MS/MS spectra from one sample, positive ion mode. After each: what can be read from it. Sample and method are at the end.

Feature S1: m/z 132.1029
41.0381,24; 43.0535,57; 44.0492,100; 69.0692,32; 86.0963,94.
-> Tentatively Isoleucine, CCC(C)C(N)C(=O)O or a related isomer (C6H13NO2, [M+H]+). Class: Carboxylic acids and derivatives. Observed at 1.3 min.
Chance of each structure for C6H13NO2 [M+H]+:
  Isoleucine, CCC(C)C(N)C(=O)O (66%)
  Leucine, CC(C)CC(N)C(=O)O (16%)
  other (18%)
Peak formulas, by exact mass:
  41.0381: C3H5+ (loss of C3H9NO2)
  43.0535: C3H7+ (loss of C3H7NO2)
  44.0492: C2H6N+ (loss of C4H8O2)
  69.0692: C5H9+ (loss of CH5NO2)
  86.0963: C5H12N+ (loss of CH2O2)

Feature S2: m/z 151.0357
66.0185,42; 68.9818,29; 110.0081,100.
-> Tentative composition C3H7N2O5+. Another ion of the same compound would help confirm this. Observed at 0.9 min.
Peak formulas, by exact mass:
  110.0081: CH4NO5+ (loss of C2H3N)

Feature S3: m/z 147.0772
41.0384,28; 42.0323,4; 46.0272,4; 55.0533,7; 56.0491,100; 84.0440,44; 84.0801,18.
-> [M+H]+ of C5H10N2O3, probably Glutamine, NC(=O)CCC(N)C(=O)O. Class: Carboxylic acids and derivatives. Observed at 1.0 min.
Chance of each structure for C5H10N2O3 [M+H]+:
  Glutamine, NC(=O)CCC(N)C(=O)O (86%)
  other (14%)
Peak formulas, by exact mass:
  41.0384: C3H5+
  55.0533: C4H7+ (loss of CH4N2O3)
  56.0491: C3H6N+ (loss of C2H5NO3)
  84.0440: C4H6NO+ (loss of CH5NO2)

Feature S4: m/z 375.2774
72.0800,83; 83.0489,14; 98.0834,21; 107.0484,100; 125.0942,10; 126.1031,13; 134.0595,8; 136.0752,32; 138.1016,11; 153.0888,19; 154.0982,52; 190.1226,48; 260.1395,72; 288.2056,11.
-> Tentative composition C21H35N4O2+. A better scan would help confirm this. Observed at 1.4 min.
Peak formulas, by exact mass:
  72.0800: C4H10N+
  83.0489: C5H7O+
  107.0484: C7H7O+
  126.1031: C6H12N3+
  134.0595: C8H8NO+
  136.0752: C8H10NO+
  138.1016: C7H12N3+
  153.0888: C7H11N3O+•
  190.1226: C12H16NO+
  260.1395: C14H18N3O2+
  288.2056: C17H26N3O+ (loss of C4H9NO)

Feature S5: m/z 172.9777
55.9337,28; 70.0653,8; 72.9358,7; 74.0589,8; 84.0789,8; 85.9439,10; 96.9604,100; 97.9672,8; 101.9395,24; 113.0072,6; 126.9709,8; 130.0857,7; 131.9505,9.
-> Likely inorganic or metal-containing ion. Observed at 0.9 min.

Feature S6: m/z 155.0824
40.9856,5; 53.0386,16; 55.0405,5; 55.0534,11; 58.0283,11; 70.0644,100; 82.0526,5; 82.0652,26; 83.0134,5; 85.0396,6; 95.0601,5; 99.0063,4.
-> Ion C7H11N2O2+, likely [M+H]+ of C7H10N2O2; structure open. Class: Carboxylic acids and derivatives. A better scan would help confirm this. Observed at 1.5 min.
Chance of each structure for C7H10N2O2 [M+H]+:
  Cyclo-prolylglycine, O=C1NCC(=O)N2CCCC12 (35%)
  3-prop-2-enylpiperazine-2,5-dione, C=CCC1NC(=O)CNC1=O (13%)
  3-propan-2-ylidenepiperazine-2,5-dione, CC(C)=C1NC(=O)CNC1=O (6%)
  6,7,8,8a-tetrahydro-4H-pyrrolo[1,2-a]pyrazine-1,3-dione, O=C1CN2CCCC2C(=O)N1 (3%)
  other (43%)
Peak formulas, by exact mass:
  53.0386: C4H5+
  55.0534: C4H7+
  58.0283: C2H4NO+ (loss of C5H7NO)
  70.0644: C4H8N+ (loss of C3H3NO2)
  82.0652: C5H8N+ (loss of C2H3NO2)
  83.0134: C4H3O2+ (loss of C3H8N2)
  85.0396: C3H5N2O+ (loss of C4H6O)
  95.0601: C5H7N2+ (loss of C2H4O2)

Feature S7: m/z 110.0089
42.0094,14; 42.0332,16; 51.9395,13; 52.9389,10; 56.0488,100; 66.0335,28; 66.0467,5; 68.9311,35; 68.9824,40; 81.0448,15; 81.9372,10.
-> Tentative composition CH4NO5+. A better scan would help confirm this. Some main peaks are unassigned, so the spectrum may be mixed. Observed at 0.9 min.

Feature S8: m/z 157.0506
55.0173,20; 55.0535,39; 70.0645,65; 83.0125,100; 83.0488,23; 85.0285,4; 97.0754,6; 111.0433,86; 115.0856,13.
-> Neutral losses: CH2O2 to 111.0433, C2H2O3 to 83.0488. Small ions: 97.0754 C5H9N2+, 83.0125 C4H3O2+, 70.0645 C4H8N+, 55.0535 C4H7+, 55.0173 C3H3O+. Possible markers: 70.0645 (proline immonium). Formula: undetermined. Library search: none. Observed at 1.4 min.

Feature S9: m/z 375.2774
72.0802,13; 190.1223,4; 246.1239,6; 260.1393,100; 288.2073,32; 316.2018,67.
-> Tentative composition C21H35N4O2+. Observed at 1.4 min.
Peak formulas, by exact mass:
  72.0802: C4H10N+
  190.1223: C12H16NO+
  246.1239: C13H16N3O2+
  260.1393: C14H18N3O2+
  288.2073: C17H26N3O+ (loss of C4H9NO)
  316.2018: C18H26N3O2+ (loss of C3H9N)

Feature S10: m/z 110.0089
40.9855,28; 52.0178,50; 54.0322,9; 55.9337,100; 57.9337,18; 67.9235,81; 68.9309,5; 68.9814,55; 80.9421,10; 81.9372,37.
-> Tentative composition CH4NO5+. A better scan would help confirm this. Some main peaks are unassigned, so the spectrum may be mixed. Observed at 0.9 min.

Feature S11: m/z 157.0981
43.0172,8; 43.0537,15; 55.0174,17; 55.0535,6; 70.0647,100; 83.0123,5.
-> Ion C7H13N2O2+, likely [M+H]+ of C7H12N2O2; structure open. Observed at 1.4 min.
Chance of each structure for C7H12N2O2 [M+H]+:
  CC(=O)NC1CCCNC1=O (7%)
  1-acetylpyrrolidine-2-carboxamide, CC(=O)N1CCCC1C(N)=O (4%)
  other (89%)
Peak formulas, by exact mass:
  43.0172: C2H3O+
  43.0537: C3H7+
  55.0174: C3H3O+
  55.0535: C4H7+
  70.0647: C4H8N+ (loss of C3H5NO2)
  83.0123: C4H3O2+ (loss of C3H10N2)

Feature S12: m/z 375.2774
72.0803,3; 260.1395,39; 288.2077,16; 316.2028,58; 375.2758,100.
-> Tentative composition C21H35N4O2+. Observed at 1.4 min.
Peak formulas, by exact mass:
  72.0803: C4H10N+
  260.1395: C14H18N3O2+
  316.2028: C18H26N3O2+ (loss of C3H9N)
  375.2758: precursor

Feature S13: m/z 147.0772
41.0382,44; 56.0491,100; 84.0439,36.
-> [M+H]+ of C5H10N2O3, probably Glutamine, NC(=O)CCC(N)C(=O)O. Class: Carboxylic acids and derivatives. Observed at 1.0 min.
Chance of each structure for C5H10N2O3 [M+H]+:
  Glutamine, NC(=O)CCC(N)C(=O)O (88%)
  other (12%)
Peak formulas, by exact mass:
  41.0382: C3H5+
  56.0491: C3H6N+ (loss of C2H5NO3)
  84.0439: C4H6NO+ (loss of CH5NO2)

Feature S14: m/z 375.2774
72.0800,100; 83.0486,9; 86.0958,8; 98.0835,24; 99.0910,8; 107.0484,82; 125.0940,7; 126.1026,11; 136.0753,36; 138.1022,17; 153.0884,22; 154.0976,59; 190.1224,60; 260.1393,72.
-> Tentative composition C21H35N4O2+. A better scan would help confirm this. Observed at 1.4 min.
Peak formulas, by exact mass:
  72.0800: C4H10N+
  83.0486: C5H7O+
  86.0958: C5H12N+
  99.0910: C5H11N2+
  107.0484: C7H7O+
  126.1026: C6H12N3+
  136.0753: C8H10NO+
  138.1022: C7H12N3+
  153.0884: C7H11N3O+•
  154.0976: C7H12N3O+
  190.1224: C12H16NO+
  260.1393: C14H18N3O2+

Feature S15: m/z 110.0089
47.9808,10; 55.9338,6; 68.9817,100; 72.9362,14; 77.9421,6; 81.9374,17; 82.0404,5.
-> Likely inorganic or metal-containing ion. Observed at 0.9 min.

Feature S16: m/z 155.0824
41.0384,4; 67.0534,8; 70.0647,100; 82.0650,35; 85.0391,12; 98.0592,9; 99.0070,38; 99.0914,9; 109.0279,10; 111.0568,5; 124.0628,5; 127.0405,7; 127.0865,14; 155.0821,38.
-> Likely Cyclo-prolylglycine, O=C1NCC(=O)N2CCCC12 or a close isomer (C7H10N2O2, [M+H]+). Class: Carboxylic acids and derivatives. Observed at 1.5 min.
Chance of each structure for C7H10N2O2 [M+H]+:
  Cyclo-prolylglycine, O=C1NCC(=O)N2CCCC12 (86%)
  other (14%)
Peak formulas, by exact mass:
  41.0384: C3H5+
  67.0534: C5H7+ (loss of C2H4N2O2)
  70.0647: C4H8N+ (loss of C3H3NO2)
  82.0650: C5H8N+ (loss of C2H3NO2)
  85.0391: C3H5N2O+ (loss of C4H6O)
  98.0592: C5H8NO+ (loss of C2H3NO)
  99.0914: C5H11N2+ (loss of C2O2)
  109.0279: C6H5O2+ (loss of CH6N2)
  127.0865: C6H11N2O+ (loss of CO)
  155.0821: precursor

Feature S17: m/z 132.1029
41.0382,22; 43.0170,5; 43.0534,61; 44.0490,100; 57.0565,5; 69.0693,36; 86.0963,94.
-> Tentatively Isoleucine, CCC(C)C(N)C(=O)O or a related isomer (C6H13NO2, [M+H]+). Class: Carboxylic acids and derivatives. Observed at 1.2 min.
Chance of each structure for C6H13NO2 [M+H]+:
  Isoleucine, CCC(C)C(N)C(=O)O (66%)
  Leucine, CC(C)CC(N)C(=O)O (16%)
  other (18%)
Peak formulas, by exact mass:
  41.0382: C3H5+ (loss of C3H9NO2)
  43.0170: C2H3O+ (loss of C4H11NO)
  43.0534: C3H7+ (loss of C3H7NO2)
  44.0490: C2H6N+ (loss of C4H8O2)
  69.0693: C5H9+ (loss of CH5NO2)
  86.0963: C5H12N+ (loss of CH2O2)

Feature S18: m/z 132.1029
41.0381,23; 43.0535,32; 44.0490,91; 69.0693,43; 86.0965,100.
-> Tentatively Isoleucine, CCC(C)C(N)C(=O)O or a related isomer (C6H13NO2, [M+H]+). Class: Carboxylic acids and derivatives. Observed at 1.2 min.
Chance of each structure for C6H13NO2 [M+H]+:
  Isoleucine, CCC(C)C(N)C(=O)O (66%)
  Leucine, CC(C)CC(N)C(=O)O (16%)
  other (18%)
Peak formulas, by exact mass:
  41.0381: C3H5+ (loss of C3H9NO2)
  43.0535: C3H7+ (loss of C3H7NO2)
  44.0490: C2H6N+ (loss of C4H8O2)
  69.0693: C5H9+ (loss of CH5NO2)
  86.0965: C5H12N+ (loss of CH2O2)

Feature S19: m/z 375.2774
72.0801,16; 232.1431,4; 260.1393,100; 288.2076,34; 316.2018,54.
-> Tentative composition C21H35N4O2+. Observed at 1.5 min.
Peak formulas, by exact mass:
  72.0801: C4H10N+
  232.1431: C13H18N3O+
  260.1393: C14H18N3O2+
  316.2018: C18H26N3O2+ (loss of C3H9N)

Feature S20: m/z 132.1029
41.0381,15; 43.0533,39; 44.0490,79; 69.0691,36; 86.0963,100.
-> Tentatively Isoleucine, CCC(C)C(N)C(=O)O or a related isomer (C6H13NO2, [M+H]+). Class: Carboxylic acids and derivatives. Observed at 1.4 min.
Chance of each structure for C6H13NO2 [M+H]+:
  Isoleucine, CCC(C)C(N)C(=O)O (66%)
  Leucine, CC(C)CC(N)C(=O)O (16%)
  other (18%)
Peak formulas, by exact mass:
  41.0381: C3H5+ (loss of C3H9NO2)
  43.0533: C3H7+ (loss of C3H7NO2)
  44.0490: C2H6N+ (loss of C4H8O2)
  69.0691: C5H9+ (loss of CH5NO2)
  86.0963: C5H12N+ (loss of CH2O2)

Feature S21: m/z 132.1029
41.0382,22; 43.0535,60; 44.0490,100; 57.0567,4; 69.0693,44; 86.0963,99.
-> Tentatively Isoleucine, CCC(C)C(N)C(=O)O or a related isomer (C6H13NO2, [M+H]+). Class: Carboxylic acids and derivatives. Observed at 1.2 min.
Chance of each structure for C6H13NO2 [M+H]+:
  Isoleucine, CCC(C)C(N)C(=O)O (66%)
  Leucine, CC(C)CC(N)C(=O)O (16%)
  other (18%)
Peak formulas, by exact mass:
  41.0382: C3H5+ (loss of C3H9NO2)
  43.0535: C3H7+ (loss of C3H7NO2)
  44.0490: C2H6N+ (loss of C4H8O2)
  69.0693: C5H9+ (loss of CH5NO2)
  86.0963: C5H12N+ (loss of CH2O2)

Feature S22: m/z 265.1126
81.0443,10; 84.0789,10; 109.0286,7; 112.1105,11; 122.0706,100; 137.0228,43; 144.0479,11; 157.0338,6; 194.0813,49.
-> Tentative composition C12H17N4OS+. Class: Diazines. A better scan would help confirm this. Observed at 1.0 min.
Peak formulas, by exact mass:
  81.0443: C4H5N2+
  122.0706: C6H8N3+
  144.0479: C6H10NOS+

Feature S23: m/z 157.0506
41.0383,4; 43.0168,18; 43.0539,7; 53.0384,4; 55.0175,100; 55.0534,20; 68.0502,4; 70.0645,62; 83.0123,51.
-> Small ions: 83.0123 C4H3O2+, 70.0645 C4H8N+, 55.0534 C4H7+, 55.0175 C3H3O+, 43.0539 C3H7+. Possible markers: 70.0645 (proline immonium). Formula: undetermined. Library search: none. Observed at 1.4 min.

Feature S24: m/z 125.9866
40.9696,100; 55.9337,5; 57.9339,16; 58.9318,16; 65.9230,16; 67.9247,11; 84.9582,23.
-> Likely inorganic or metal-containing ion. Observed at 0.9 min.

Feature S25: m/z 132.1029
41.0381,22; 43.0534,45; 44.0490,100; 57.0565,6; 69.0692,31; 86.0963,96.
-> Tentatively Isoleucine, CCC(C)C(N)C(=O)O or a related isomer (C6H13NO2, [M+H]+). Class: Carboxylic acids and derivatives. Observed at 1.4 min.
Chance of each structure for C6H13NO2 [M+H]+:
  Isoleucine, CCC(C)C(N)C(=O)O (66%)
  Leucine, CC(C)CC(N)C(=O)O (16%)
  other (18%)
Peak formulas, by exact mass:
  41.0381: C3H5+ (loss of C3H9NO2)
  43.0534: C3H7+ (loss of C3H7NO2)
  44.0490: C2H6N+ (loss of C4H8O2)
  69.0692: C5H9+ (loss of CH5NO2)
  86.0963: C5H12N+ (loss of CH2O2)

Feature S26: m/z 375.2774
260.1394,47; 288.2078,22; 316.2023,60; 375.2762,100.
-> Tentative composition C21H35N4O2+. Observed at 1.5 min.
Peak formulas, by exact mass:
  260.1394: C14H18N3O2+
  316.2023: C18H26N3O2+ (loss of C3H9N)
  375.2762: precursor

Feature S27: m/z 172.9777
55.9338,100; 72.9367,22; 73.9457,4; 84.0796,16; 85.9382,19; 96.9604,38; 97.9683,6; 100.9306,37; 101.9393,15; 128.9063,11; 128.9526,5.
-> Likely inorganic or metal-containing ion. Observed at 0.9 min.

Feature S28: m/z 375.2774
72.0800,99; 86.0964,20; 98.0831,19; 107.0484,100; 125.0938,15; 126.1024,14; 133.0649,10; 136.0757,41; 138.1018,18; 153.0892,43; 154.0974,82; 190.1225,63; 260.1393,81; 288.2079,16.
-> Tentative composition C21H35N4O2+. A better scan would help confirm this. Observed at 1.5 min.
Peak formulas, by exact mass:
  72.0800: C4H10N+
  86.0964: C5H12N+
  107.0484: C7H7O+
  126.1024: C6H12N3+
  133.0649: C9H9O+
  136.0757: C8H10NO+
  138.1018: C7H12N3+
  153.0892: C7H11N3O+•
  154.0974: C7H12N3O+
  190.1225: C12H16NO+
  260.1393: C14H18N3O2+

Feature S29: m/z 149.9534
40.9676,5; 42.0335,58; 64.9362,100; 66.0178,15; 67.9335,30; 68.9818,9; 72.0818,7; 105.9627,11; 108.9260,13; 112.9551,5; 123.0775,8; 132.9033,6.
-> Likely inorganic or metal-containing ion. Observed at 0.9 min.

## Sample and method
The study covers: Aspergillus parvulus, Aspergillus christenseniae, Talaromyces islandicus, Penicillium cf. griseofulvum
Mass spectrometer: 6545 Q-TOF LC/MS
Study design: Screening of filamentous fungi for production of quinones (toluquinone, terreic acid, anthraquinones) on several agar and liquid media. Extracts of colonies, agar or supernatant were analysed by UHPLC-DAD-QTOF MS to see which strains and media yield the quinones.
Study: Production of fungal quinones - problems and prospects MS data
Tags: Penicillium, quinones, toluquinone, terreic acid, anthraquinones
